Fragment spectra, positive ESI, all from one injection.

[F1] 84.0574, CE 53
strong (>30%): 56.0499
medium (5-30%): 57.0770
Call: Ion formula C3H6N3+; adduct and structure open. The spectrum may be mixed. Retention 4.1 min.

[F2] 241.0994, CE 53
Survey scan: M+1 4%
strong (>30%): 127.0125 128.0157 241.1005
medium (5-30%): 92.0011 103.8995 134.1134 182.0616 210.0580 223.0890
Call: Losses from the precursor: H2O to 223.0890, CH5N to 210.0580. Retention 4.1 min.

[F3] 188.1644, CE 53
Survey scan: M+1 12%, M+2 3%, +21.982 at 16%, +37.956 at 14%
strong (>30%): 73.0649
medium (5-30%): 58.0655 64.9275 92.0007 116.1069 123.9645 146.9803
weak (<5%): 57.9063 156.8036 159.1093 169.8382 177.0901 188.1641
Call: Best ion formula, uncertain: C10H22NO2+. Confidence 0.85. Retention 4.8 min.
Assigned peaks: 58.0655: C3H8N+; 73.0649: C4H9O+; 116.1069: C6H14NO+ (loss of C4H8O); 188.1641: C10H22NO2+ precursor

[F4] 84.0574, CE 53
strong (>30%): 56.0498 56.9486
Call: Ion C3H6N3+, likely [M+H]+ of C3H5N3; structure open. The spectrum may be mixed. Retention 5.2 min.

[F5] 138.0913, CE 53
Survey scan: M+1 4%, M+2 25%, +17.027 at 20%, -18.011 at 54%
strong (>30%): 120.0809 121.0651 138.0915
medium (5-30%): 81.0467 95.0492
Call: Ion C8H12NO+, likely [M+H]+ of C8H11NO; structure open. Confidence 0.84. Retention 3.8 min.
Possible structures for C8H11NO [M+H]+ (probability): 0.14 m-Tyramine, NCCc1cccc(O)c1; 0.86 not listed
Assigned peaks: 95.0492: C6H7O+ (loss of C2H5N); 120.0809: C8H10N+ (loss of H2O); 121.0651: C8H9O+ (loss of NH3); 138.0915: C8H12NO+ precursor

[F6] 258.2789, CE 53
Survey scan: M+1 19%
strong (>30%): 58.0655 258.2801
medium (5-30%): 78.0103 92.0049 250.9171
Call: Best ion formula, uncertain: C16H36NO+. Confidence 0.89. Retention 3.8 min.
Assigned peaks: 58.0655: C3H8N+; 258.2801: C16H36NO+ precursor

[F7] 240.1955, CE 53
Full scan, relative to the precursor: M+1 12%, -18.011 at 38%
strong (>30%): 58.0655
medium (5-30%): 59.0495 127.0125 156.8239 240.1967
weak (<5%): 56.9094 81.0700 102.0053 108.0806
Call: Ranked ion formulas (unconfirmed): C14H26NO2+ 0.79. If C14H26NO2+: fragments: 108.0806 C7H10N+, 81.0700 C6H9+, 59.0495 C3H7O+, 58.0655 C3H8N+. Retention 4.5 min.

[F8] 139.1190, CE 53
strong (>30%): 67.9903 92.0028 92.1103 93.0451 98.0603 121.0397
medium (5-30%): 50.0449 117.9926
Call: Unassigned. The spectrum may be mixed. Retention 5.3 min.

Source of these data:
Mass spectrometer: Thermo Q Exactive Orbitrap
Run type: blank
Study: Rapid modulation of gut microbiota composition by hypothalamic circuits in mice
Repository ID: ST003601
